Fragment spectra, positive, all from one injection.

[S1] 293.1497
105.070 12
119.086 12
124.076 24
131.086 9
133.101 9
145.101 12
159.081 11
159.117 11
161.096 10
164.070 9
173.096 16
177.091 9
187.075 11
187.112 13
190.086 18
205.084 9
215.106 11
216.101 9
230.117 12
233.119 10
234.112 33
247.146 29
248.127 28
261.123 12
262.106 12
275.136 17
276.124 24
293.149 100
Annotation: C15H21N2O4+; most likely C15H20N2O4 as [M+H]+. No structure assigned. (p = 0.78). Elutes at 5.0 min.
Structure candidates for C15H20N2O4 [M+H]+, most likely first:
Bripiodionen, CC(C)C1OC(=C2C(=O)C(CC(N)=O)N=C2O)C=CC1C (0.29)
Epiderstatin, CC1CC(C)C(O)=NC1=CC(=O)CC1CC(=O)N=C(O)C1 (0.04)
something else (0.67)
Peak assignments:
105.070 = C8H9+
119.086 = C9H11+
124.076 = C7H10NO+
131.086 = C10H11+
145.101 = C11H13+
159.081 = C11H11O+
159.117 = C12H15+
161.096 = C11H13O+
173.096 = C12H13O+
177.091 = C11H13O2+
187.075 = C12H11O2+
187.112 = C13H15O+
233.119 = C14H17O3+
234.112 = C13H16NO3+
276.124 = C15H18NO4+
293.149 = C15H21N2O4+ precursor

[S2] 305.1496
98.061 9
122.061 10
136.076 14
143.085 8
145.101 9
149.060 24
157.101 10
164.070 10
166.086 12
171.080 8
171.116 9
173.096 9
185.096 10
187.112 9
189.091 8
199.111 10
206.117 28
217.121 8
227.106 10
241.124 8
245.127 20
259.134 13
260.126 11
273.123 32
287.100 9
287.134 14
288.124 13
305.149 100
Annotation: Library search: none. Formula: undetermined. Neutral losses: NH3 to 288.124, CH4O to 273.123. By mass alone: 157.101 C12H13+, 145.101 C11H13+, 143.085 C11H11+, 122.061 C7H8NO+, 98.061 C5H8NO+. Elutes at 5.0 min.

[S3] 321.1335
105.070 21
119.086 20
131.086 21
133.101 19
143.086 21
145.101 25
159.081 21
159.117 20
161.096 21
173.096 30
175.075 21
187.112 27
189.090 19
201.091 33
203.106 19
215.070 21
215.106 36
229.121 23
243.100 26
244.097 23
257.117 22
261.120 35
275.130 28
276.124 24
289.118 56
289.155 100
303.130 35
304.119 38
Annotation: C17H21O6+; most likely C17H20O6 as [M+H]+. No structure assigned. Elutes at 5.0 min.

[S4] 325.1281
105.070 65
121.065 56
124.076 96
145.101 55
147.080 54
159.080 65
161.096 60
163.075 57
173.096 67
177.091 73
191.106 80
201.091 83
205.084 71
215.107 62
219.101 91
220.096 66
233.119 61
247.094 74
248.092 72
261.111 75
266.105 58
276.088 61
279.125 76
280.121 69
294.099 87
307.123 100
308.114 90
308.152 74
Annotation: Ion formula C16H21O7+; adduct and structure open. A better scan would help confirm this. Elutes at 5.0 min.

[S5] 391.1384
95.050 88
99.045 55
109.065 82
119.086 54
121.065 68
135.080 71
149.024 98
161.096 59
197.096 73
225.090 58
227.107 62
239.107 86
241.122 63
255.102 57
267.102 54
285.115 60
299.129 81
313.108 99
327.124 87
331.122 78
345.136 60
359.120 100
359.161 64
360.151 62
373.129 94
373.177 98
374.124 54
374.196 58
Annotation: Best ion formula, uncertain: C20H23O8+. (p = 0.81). Elutes at 5.0 min.
Peak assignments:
95.050 = C6H7O+
99.045 = C5H7O2+
109.065 = C7H9O+
119.086 = C9H11+
121.065 = C8H9O+
135.080 = C9H11O+
149.024 = C8H5O3+
161.096 = C11H13O+
197.096 = C14H13O+
227.107 = C15H15O2+
239.107 = C16H15O2+
255.102 = C16H15O3+
267.102 = C17H15O3+
299.129 = C18H19O4+
313.108 = C18H17O5+
327.124 = C19H19O5+
373.129 = C20H21O7+

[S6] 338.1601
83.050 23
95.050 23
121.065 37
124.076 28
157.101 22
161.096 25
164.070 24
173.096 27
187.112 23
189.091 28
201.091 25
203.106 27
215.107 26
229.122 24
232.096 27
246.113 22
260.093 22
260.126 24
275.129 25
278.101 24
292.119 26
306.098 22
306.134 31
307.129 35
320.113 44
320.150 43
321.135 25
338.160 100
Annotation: Ion formula C17H24NO6+; adduct and structure open. (p = 0.99). Elutes at 5.0 min.
Peak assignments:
83.050 = C5H7O+
95.050 = C6H7O+
121.065 = C8H9O+
157.101 = C12H13+
161.096 = C11H13O+
173.096 = C12H13O+
187.112 = C13H15O+
189.091 = C12H13O2+
201.091 = C13H13O2+
203.106 = C13H15O2+
215.107 = C14H15O2+
246.113 = C14H16NO3+
260.093 = C14H14NO4+
275.129 = C16H19O4+
292.119 = C15H18NO5+
306.134 = C16H20NO5+
320.150 = C17H22NO5+
321.135 = C17H21O6+
338.160 = C17H24NO6+ precursor

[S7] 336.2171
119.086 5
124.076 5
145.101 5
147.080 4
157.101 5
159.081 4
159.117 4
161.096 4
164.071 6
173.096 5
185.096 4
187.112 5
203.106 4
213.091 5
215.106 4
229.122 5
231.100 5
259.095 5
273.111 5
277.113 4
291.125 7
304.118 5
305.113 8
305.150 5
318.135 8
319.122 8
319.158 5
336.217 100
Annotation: Best ion formula, uncertain: C19H30NO4+. Elutes at 5.0 min.

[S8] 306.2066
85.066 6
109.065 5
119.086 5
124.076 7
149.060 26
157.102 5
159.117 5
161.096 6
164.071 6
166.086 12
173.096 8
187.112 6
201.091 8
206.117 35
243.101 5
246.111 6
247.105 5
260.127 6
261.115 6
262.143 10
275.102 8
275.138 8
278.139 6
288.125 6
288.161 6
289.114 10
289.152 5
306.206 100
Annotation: C18H28NO3+; most likely C18H27NO3 as [M+H]+. No structure assigned. (p = 0.70). Elutes at 4.9 min.
Peak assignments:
85.066 = C5H9O+
109.065 = C7H9O+
119.086 = C9H11+
124.076 = C7H10NO+
149.060 = C9H9O2+
157.102 = C12H13+
159.117 = C12H15+
161.096 = C11H13O+
164.071 = C9H10NO2+
166.086 = C9H12NO2+
173.096 = C12H13O+
187.112 = C13H15O+
206.117 = C12H16NO2+
306.206 = C18H28NO3+ precursor

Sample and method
Listed for the study as a whole: Synechococcus, environmental samples
Instrument: Q Exactive
Material: marine DOM
Method: Neg mode, MS1
Dataset: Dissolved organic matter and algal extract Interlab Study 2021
Keywords: Marine water, Phytoplankton
